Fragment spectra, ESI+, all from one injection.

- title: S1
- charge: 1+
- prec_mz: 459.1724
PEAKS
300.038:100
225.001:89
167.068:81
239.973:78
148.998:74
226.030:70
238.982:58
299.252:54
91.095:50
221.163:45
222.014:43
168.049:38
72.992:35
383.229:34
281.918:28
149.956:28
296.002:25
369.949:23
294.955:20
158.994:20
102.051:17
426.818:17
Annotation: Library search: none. No confident formula. Observed at 3379 s.

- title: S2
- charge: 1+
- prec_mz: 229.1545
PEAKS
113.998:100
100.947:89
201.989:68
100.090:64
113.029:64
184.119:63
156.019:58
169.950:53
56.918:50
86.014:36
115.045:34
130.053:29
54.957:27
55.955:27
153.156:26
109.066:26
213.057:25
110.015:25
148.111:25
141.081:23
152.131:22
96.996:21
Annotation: Ion formula probably C11H21N2O3+. This scan alone may not settle the call. Some main peaks are unassigned, so the spectrum may be mixed. Observed at 3379 s.

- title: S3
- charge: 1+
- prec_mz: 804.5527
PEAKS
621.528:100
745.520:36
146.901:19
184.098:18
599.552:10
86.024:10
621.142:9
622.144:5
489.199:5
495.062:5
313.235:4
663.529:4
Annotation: Ion formula probably C44H80NNaO8P+. This ion alone may not settle the call. Observed at 3379 s.

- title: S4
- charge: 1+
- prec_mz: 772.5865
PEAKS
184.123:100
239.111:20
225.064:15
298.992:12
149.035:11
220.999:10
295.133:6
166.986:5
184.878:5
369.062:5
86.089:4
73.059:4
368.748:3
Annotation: Ion formula probably C43H83NO8P+. This scan alone may not settle the call. Observed at 3380 s.

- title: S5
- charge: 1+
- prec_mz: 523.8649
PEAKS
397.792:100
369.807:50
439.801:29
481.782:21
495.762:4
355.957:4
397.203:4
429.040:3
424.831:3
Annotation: Reads as inorganic or metal-containing ion. Confidence 0.65. Observed at 3380 s.

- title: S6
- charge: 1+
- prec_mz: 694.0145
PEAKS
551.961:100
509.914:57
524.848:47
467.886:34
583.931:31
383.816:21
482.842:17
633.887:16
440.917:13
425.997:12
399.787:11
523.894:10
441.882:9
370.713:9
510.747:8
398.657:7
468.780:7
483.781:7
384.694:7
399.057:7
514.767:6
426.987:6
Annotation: Reads as inorganic or metal-containing ion. Confidence 0.65. Observed at 3380 s.

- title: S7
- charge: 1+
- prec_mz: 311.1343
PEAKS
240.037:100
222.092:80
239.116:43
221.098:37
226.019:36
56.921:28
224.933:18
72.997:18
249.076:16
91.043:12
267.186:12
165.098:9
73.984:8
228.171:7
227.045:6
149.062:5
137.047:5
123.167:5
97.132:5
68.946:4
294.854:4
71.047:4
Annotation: Reads as siloxane background ion. This scan alone may not settle the call. Confidence 0.93. Observed at 3380 s.

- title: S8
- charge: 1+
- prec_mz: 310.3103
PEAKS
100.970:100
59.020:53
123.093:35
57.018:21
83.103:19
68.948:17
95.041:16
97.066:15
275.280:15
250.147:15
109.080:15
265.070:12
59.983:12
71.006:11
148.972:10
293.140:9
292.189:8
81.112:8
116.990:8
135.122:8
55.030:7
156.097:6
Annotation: Ion formula probably C20H40NO+. Some main peaks are unassigned, so the spectrum may be mixed. Observed at 3380 s.

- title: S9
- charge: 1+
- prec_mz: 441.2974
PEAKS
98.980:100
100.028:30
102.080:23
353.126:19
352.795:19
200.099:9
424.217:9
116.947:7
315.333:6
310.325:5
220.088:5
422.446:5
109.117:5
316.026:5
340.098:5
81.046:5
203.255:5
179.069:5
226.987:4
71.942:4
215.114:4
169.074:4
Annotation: Ion formula probably C26H42NaO4+. This ion alone may not settle the call. Some main peaks are unassigned, so the spectrum may be mixed. Observed at 3381 s.

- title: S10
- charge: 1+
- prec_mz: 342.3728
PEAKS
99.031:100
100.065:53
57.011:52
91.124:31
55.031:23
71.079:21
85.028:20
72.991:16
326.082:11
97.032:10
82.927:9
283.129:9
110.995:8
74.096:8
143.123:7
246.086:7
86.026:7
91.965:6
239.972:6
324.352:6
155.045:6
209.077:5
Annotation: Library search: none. No confident formula. Observed at 3381 s.

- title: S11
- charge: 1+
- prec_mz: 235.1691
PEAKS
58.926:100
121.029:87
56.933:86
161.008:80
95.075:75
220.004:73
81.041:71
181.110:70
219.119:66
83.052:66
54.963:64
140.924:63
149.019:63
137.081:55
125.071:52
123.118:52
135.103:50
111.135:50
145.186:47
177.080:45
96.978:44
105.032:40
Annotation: Ion formula probably C15H23O2+. Some main peaks are unassigned, so the spectrum may be mixed. Observed at 3381 s.

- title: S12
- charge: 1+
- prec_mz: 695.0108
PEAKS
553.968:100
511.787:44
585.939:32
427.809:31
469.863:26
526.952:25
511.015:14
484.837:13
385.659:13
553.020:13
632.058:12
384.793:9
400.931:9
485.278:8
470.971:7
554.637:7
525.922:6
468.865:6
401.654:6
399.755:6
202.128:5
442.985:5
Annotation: Reads as inorganic or metal-containing ion. Confidence 0.65. Observed at 3381 s.

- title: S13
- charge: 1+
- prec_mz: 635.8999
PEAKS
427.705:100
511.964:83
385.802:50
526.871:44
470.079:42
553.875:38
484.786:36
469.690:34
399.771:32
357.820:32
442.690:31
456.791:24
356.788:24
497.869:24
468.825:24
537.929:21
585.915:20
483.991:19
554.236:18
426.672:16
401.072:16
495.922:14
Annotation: Reads as inorganic or metal-containing ion. Confidence 0.65. Observed at 3381 s.

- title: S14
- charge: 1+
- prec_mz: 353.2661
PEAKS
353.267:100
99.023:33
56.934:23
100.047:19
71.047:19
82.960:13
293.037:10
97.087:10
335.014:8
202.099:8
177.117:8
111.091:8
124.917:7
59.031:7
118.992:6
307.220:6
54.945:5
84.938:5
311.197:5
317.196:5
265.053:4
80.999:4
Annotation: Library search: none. No confident formula. Observed at 3381 s.

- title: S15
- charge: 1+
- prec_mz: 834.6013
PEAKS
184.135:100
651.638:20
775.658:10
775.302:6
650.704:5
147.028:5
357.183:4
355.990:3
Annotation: Ion formula probably C48H85NO8P+. Observed at 3381 s.

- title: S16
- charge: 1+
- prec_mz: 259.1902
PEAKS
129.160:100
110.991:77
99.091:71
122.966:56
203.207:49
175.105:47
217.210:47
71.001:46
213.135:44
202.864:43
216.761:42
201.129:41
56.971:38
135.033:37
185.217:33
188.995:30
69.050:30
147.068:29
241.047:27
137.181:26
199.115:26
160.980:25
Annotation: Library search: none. No confident formula. Observed at 3381 s.

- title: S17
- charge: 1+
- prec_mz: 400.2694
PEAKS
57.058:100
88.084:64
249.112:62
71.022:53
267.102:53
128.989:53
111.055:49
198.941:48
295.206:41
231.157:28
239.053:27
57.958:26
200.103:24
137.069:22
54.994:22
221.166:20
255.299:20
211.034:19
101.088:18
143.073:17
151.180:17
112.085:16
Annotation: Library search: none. No confident formula. Observed at 3381 s.

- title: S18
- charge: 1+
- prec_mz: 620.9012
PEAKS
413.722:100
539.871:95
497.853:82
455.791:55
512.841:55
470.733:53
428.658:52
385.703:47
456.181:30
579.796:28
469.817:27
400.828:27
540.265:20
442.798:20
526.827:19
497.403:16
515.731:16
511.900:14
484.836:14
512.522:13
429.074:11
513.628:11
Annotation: Reads as inorganic or metal-containing ion. Confidence 0.65. Observed at 3381 s.

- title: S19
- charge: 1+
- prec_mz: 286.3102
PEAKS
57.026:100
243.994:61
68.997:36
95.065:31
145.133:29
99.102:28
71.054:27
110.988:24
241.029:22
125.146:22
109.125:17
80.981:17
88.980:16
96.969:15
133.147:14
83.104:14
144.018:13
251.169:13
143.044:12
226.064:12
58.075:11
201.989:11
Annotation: Ion formula probably C18H40NO+. Some main peaks are unassigned, so the spectrum may be mixed. Observed at 3381 s.

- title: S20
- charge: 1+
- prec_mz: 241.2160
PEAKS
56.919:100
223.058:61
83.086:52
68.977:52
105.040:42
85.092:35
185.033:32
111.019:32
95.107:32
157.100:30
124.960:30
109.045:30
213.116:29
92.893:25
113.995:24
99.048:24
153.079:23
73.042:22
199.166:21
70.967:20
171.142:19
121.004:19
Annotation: Ion formula probably C15H29O2+. Some main peaks are unassigned, so the spectrum may be mixed. Observed at 3382 s.

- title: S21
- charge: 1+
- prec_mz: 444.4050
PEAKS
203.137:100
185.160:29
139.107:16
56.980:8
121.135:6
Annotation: The ion is C26H54NO4+. This scan alone may not settle the call. Some main peaks are unassigned, so the spectrum may be mixed. Observed at 3382 s.

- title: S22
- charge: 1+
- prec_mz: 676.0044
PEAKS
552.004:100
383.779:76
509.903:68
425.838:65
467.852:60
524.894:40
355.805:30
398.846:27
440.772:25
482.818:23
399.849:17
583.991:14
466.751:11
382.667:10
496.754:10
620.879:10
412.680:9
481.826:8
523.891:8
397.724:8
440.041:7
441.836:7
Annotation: Reads as inorganic or metal-containing ion. Confidence 0.65. Observed at 3382 s.

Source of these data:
Sample origin: Homo sapiens
MS platform: Orbitrap Eclipse
Material: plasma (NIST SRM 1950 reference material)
Method: MS/MS in quadrupole linear ion trap
Dataset: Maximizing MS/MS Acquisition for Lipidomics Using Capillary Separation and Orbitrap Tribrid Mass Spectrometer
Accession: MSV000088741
